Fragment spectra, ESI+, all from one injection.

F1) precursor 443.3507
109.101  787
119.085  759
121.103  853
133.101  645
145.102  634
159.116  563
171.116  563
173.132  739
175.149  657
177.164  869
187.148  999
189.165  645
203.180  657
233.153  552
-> Likely formula C29H46O3 ([M+H]+, ion C29H47O3+). Confidence 0.77. Observed at 3.3 min.
Annotated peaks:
109.101: C8H13+
119.085: C9H11+
133.101: C10H13+
145.102: C11H13+
159.116: C12H15+
171.116: C13H15+
173.132: C13H17+
175.149: C13H19+
177.164: C13H21+
187.148: C14H19+
189.165: C14H21+
203.180: C15H23+
233.153: C15H21O2+

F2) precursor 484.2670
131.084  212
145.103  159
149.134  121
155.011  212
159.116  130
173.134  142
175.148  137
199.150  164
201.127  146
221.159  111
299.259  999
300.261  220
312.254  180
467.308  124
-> Likely the lipid LPS 15:0 (C21H42NO9P, [M+H]+). A better scan would help confirm this. Confidence 0.71. Observed at 3.1 min.
Annotated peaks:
155.011: C3H8O5P+
159.116: C12H15+
173.134: C13H17+
175.148: C13H19+
199.150: C15H19+
201.127: C14H17O+
299.259: C18H35O3+
312.254: C18H34NO3+

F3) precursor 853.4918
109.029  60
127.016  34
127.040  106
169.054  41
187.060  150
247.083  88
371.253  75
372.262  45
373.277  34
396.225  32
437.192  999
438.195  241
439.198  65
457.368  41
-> Likely formula C45H72O15 ([M+H]+, ion C45H73O15+). Confidence 0.78. Observed at 3.0 min.
Annotated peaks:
109.029: C6H5O2+
127.040: C6H7O3+
187.060: C8H11O5+
247.083: C10H15O7+
437.192: C33H25O+
457.368: C30H49O3+

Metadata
Organism: Mus musculus
Mass spectrometer: impact
Study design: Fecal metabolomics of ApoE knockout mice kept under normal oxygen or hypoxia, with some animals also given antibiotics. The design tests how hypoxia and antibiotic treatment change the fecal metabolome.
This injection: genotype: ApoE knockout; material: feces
Data set: ApoE-Knockout Mice Hypoxia Antibiotics
Repository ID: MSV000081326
